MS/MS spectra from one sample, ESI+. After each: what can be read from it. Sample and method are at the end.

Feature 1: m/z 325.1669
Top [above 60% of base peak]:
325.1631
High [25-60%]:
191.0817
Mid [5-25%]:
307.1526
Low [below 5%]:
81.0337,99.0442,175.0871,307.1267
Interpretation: By mass alone: 99.0442 C5H7O2+, 81.0337 C5H5O+. Formula: undetermined. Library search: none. Retention time: 142 s.

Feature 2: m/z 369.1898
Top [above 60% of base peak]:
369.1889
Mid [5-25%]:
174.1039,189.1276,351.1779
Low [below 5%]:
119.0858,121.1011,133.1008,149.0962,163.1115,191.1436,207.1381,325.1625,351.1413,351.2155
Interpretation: Mass differences fit H2O to 351.1779. By mass alone: 149.0962 C10H13O+, 133.1008 C10H13+, 121.1011 C9H13+, 119.0858 C9H11+. Ranked ion formulas (unconfirmed): C17H30NaO7+, score 0.47. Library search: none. Retention time: 141 s.

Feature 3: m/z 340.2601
Top [above 60% of base peak]:
209.1651 [C12H21N2O+],322.2492 [C18H32N3O2+ (loss of H2O)],340.2598 [C18H34N3O3+ precursor]
High [25-60%]:
96.0809 [C6H10N+],114.0915 [C6H12NO+]
Mid [5-25%]:
113.1074 [C6H13N2+],226.1918 [C12H24N3O+],227.1756 [C12H23N2O2+]
Interpretation: [M+H]+ of C18H33N3O3, probably O=C1CCCCCNC(=O)CCCCCNC(=O)CCCCCN1. Estimated probability 0.75. Retention time: 142 s.
Chance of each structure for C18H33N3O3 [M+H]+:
- O=C1CCCCCNC(=O)CCCCCNC(=O)CCCCCN1 (75%)
- other (25%)

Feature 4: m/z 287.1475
Top [above 60% of base peak]:
167.0704 [C9H11O3+]
High [25-60%]:
107.0493 [C7H7O+],163.0756,195.1017 [C11H15O3+ (loss of C3H8O3)]
Mid [5-25%]:
135.0804 [C9H11O+],172.0605,173.0641,193.0859 [C11H13O3+ (loss of C3H10O3)],213.1122 [C11H17O4+ (loss of C3H6O2)]
Low [below 5%]:
211.0965 [C11H15O4+ (loss of C3H8O2)]
Interpretation: [M+H]+ of C14H22O6; best candidate, uncertain: COc1cc(CCCO)cc(OC)c1OC(CO)CO. Estimated probability 0.67. Retention time: 144 s.
Chance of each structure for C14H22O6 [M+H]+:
- COc1cc(CCCO)cc(OC)c1OC(CO)CO (67%)
- other (33%)

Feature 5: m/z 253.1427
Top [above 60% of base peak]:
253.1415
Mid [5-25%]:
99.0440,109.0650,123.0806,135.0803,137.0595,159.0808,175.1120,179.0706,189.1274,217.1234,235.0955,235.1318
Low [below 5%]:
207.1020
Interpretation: Mass differences fit H2O to 235.1318, CH2O2 + H2O to 189.1274. By mass alone: 135.0803 C9H11O+, 123.0806 C8H11O+, 109.0650 C7H9O+, 99.0440 C5H7O2+. Formula: undetermined. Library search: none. Retention time: 143 s.

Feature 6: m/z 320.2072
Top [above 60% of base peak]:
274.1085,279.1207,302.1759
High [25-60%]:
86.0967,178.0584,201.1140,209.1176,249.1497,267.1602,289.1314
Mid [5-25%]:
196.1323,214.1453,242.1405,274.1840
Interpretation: Tentative composition C15H30NO6+. Another ion of the same compound would help confirm this. Retention time: 140 s.

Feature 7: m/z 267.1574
Top [above 60% of base peak]:
267.1569 [C13H24NaO4+ precursor]
Mid [5-25%]:
209.1158 [C10H18NaO3+ (loss of C3H6O)]
Low [below 5%]:
89.0599 [C4H9O2+],99.0442 [C5H7O2+],109.0648 [C7H9O+],123.0807 [C8H11O+],125.0598 [C7H9O2+],149.0963 [C10H13O+],167.1068 [C10H15O2+],191.1066,207.0998 [C10H16NaO3+ (loss of C3H8O)],225.0914,249.1118,249.1480
Interpretation: Tentative composition C13H24NaO4+. A better scan would help confirm this. Estimated probability 0.89. Retention time: 146 s.
Chance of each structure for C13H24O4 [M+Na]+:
- 6-(1-hydroxybutyl)-2,2,6-trimethyloxane-3-carboxylic acid, CCCC(O)C1(C)CCC(C(=O)O)C(C)(C)O1 (23%)
- CC(C)C(O)C1(C)CCC(C(=O)O)C(C)(C)O1 (8%)
- COC(=O)C1CCC(C)(C(C)(C)O)OC1(C)C (3%)
- other (66%)

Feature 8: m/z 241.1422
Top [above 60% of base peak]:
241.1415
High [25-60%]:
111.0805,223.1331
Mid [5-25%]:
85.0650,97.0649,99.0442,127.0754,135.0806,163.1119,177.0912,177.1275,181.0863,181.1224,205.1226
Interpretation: By mass alone: 163.1119 C11H15O+, 135.0806 C9H11O+, 127.0754 C7H11O2+, 111.0805 C7H11O+, 99.0442 C5H7O2+, 97.0649 C6H9O+, 85.0650 C5H9O+. Formula: undetermined. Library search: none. Retention time: 139 s.

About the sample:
Organism listed for the study: Homo sapiens
MS platform: Q Exactive
Study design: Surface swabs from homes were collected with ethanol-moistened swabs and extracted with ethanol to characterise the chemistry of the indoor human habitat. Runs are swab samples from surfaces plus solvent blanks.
Material: surface swab
Extract: ethanol
Setting: house
Project: Homechem LCMS data
Accession: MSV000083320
